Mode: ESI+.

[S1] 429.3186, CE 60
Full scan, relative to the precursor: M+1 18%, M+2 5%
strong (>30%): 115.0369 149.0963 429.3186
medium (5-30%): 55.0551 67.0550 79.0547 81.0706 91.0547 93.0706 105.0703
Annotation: Likely formula C22H46O6 ([M+Na]+, ion C22H46NaO6+). Confidence 0.75. Retention 562 s.

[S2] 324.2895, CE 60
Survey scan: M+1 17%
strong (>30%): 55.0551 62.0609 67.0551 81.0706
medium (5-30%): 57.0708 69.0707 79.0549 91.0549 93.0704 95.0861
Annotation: A weak lead: NAE 18:2, C20H37NO2, [M+H]+. Confidence 0.90. Retention 564 s.

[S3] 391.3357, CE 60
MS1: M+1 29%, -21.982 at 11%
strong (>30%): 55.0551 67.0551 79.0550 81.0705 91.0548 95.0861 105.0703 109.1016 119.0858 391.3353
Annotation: By mass alone: 119.0858 C9H11+, 109.1016 C8H13+, 105.0703 C8H9+, 95.0861 C7H11+, 81.0705 C6H9+. Retention 564 s.

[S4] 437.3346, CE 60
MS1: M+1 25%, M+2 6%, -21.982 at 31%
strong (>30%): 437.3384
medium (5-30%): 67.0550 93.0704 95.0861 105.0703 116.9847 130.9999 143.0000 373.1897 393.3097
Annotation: By mass alone: 105.0703 C8H9+, 95.0861 C7H11+, 93.0704 C7H9+. Retention 568 s.

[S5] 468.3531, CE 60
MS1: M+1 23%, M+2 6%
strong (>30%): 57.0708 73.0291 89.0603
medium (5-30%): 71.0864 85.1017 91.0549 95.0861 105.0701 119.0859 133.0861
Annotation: Best ion formula, uncertain: C23H50NO8+. The call may need more than this one scan. Confidence 0.77. Retention 570 s.

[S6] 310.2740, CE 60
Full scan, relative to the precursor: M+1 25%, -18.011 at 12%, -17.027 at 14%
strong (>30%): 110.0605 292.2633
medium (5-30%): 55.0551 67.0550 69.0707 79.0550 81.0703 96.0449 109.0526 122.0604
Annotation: Main product ions: 110.0605 C6H8NO+, 67.0550 C5H7+, 55.0551 C4H7+. Ion formula C19H36NO2+; adduct and structure open. Confidence 0.98. Retention 575 s.

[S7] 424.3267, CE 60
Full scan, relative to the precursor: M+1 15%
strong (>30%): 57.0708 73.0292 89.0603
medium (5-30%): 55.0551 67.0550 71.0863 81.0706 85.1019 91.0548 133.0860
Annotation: Fragment formulas: 133.0860 C6H13O3+, 89.0603 C4H9O2+, 85.1019 C6H13+, 73.0292 C3H5O2+, 71.0863 C5H11+, 57.0708 C4H9+. Likely formula C21H42O7 ([M+NH4]+, ion C21H46NO7+). Class: Carboxylic acids and derivatives. Confidence 0.77. Retention 575 s.
Ranked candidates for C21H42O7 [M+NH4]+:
CCCCCCCCCCOCCOCCOCCOCCOCCOC=O (in silico): 0.17
other: 0.83

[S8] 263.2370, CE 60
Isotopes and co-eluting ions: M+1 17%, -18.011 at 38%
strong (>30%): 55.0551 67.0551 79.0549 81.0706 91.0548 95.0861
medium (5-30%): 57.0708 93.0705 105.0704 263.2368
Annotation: Fragment formulas: 95.0861 C7H11+, 91.0548 C7H7+, 81.0706 C6H9+, 79.0549 C6H7+, 67.0551 C5H7+, 55.0551 C4H7+. Ion formula C18H31O+; adduct and structure open. Confidence 1.00. Retention 577 s.

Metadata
Organism or sample type: Rattus norvegicus
Mass spectrometer: Thermo Q Exactive Orbitrap
Dose: 0.07875 g/kg body weight
Treatment: Rhododendron molle extract
Time: 2 weeks
Health: CCl4-induced liver fibrosis
Material: feces
Run details: concentration: 0.07875g/kg (body weight)
Dataset: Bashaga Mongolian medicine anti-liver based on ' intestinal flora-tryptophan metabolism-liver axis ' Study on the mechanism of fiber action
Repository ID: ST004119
